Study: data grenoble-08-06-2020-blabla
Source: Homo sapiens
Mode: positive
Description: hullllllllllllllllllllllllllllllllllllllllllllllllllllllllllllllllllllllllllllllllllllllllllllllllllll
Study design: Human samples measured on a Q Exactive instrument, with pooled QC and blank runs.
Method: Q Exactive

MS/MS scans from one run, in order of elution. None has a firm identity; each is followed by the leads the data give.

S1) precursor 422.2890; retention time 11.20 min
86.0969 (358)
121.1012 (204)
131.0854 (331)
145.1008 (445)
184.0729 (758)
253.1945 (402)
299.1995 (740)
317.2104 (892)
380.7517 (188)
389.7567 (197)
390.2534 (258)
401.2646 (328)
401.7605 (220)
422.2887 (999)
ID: Low-mass fragments fit 131.0854 C10H11+, 121.1012 C9H13+, 86.0969 C5H12N+.

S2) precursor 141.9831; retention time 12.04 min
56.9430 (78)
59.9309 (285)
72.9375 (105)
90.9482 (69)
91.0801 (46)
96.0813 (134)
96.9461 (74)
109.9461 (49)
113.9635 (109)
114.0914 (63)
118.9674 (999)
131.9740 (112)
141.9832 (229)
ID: Likely inorganic or metal-containing ion. Confidence 0.80.

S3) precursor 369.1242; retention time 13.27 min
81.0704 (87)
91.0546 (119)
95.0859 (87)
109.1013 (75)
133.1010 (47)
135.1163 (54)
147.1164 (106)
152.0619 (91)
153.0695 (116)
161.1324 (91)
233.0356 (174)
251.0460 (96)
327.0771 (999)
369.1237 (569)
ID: C21H22O4P+; most likely C21H21O4P as [M+H]+. No structure assigned.
